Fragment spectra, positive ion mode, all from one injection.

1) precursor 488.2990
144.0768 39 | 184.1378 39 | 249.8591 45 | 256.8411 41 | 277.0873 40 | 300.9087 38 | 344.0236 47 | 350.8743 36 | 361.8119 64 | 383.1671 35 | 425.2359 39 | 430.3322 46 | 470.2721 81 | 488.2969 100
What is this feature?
Ion formula probably C26H43NNaO6+. This ion alone may not settle the call. Much of the strong signal is not assigned to this ion. Eluted at 4.4 min.

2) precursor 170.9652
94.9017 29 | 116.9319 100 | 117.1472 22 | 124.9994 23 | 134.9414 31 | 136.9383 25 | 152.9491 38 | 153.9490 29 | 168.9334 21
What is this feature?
Reads as inorganic or metal-containing ion. This scan alone may not settle the call. Eluted at 2.5 min.

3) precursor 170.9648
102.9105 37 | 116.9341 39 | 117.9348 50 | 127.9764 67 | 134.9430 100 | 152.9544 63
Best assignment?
Reads as inorganic or metal-containing ion. This scan alone may not settle the call. Eluted at 1.4 min.

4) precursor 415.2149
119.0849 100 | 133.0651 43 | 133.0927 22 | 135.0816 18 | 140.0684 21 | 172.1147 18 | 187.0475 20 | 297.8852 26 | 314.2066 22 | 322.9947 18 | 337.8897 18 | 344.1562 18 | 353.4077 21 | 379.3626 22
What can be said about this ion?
Ion formula probably C24H31O6+. Much of the strong signal is not assigned to this ion. Eluted at 5.3 min.

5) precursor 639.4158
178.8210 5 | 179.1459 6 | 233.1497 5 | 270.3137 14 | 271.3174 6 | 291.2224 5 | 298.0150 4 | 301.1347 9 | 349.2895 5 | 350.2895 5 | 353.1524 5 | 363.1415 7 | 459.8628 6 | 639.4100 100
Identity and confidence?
Ion formula probably C33H60NaO10+. This ion alone may not settle the call. Eluted at 7.1 min.

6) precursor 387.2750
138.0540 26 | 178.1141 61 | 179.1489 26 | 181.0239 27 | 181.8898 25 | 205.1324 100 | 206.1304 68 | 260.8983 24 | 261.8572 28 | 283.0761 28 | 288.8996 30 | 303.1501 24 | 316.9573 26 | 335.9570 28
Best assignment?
Composition C20H36N4NaO2+; not identified further. This scan alone may not settle the call. Much of the strong signal is not assigned to this ion. Eluted at 4.0 min.

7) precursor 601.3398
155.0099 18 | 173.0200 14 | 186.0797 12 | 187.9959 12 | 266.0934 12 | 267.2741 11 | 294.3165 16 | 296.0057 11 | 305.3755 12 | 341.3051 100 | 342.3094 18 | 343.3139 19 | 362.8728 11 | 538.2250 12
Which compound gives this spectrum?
A weak lead: LPI 18:0, C27H53O12P, [M+H]+. Eluted at 7.2 min.
Assigned peaks: 155.0099: C3H8O5P+ | 173.0200: C3H10O6P+ | 341.3051: C21H41O3+

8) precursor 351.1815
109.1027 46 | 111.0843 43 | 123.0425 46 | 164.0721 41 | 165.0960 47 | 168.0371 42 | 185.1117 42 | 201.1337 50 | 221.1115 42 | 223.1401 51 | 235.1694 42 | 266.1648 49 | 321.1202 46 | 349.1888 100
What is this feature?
Ion formula probably C17H28NaO6+. This spectrum alone may not be enough to confirm it. Much of the strong signal is not assigned to this ion. Eluted at 12.1 min.

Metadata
Listed for the study as a whole: Acropora, Porites
Mass spectrometer: maXis
Setting: Malden island
Transect sample: A
Material: coral or algae tissue disc
Extract: 70% methanol
Method: maXis qTOF positive mode
Study: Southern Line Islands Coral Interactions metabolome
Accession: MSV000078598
